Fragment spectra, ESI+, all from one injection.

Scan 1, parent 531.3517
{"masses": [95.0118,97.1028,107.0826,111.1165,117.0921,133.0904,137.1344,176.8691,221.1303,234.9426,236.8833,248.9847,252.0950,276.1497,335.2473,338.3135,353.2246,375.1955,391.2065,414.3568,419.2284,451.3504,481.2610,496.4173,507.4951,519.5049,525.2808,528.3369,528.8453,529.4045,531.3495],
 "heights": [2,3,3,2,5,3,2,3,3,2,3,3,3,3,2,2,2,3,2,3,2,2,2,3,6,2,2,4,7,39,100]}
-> Low-mass fragments fit 137.1344 C10H17+, 111.1165 C8H15+, 97.1028 C7H13+. Eluted at 7.8 min.

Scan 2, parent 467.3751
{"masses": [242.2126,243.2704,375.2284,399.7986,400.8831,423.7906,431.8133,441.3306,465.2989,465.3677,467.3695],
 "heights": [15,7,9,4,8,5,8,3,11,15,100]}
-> Tentative composition C26H52NaO5+. Another ion of the same compound would help confirm this. Eluted at 8.1 min.

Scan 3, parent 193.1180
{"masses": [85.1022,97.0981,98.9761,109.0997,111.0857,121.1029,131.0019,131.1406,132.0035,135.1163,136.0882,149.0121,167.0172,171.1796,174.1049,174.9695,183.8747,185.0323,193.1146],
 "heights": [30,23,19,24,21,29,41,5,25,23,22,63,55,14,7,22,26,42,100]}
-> Unknown. Eluted at 6.7 min.

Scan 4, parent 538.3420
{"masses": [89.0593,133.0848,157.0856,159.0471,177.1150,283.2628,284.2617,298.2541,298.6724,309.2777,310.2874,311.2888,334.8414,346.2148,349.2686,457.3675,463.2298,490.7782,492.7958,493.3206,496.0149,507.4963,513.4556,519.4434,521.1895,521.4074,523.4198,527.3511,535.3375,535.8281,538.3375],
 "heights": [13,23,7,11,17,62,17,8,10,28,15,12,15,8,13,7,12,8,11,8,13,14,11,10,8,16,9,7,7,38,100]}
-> Losses from the precursor: CH3NO to 493.3206. Low-mass fragments fit 89.0593 C4H9O2+. Often a marker: 89.0593 (polyethylene glycol unit); isomers are possible. Eluted at 7.5 min.

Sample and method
Organism or sample type: Homo sapiens
Instrument: maXis
Method: C18 reverse phase, ESI positive, maXis
Extract: ethanol-water 1:1
Clinical group: healthy
Material: facial skin swab
Title: Shiseido skin samples
Keywords: skin, beauty products
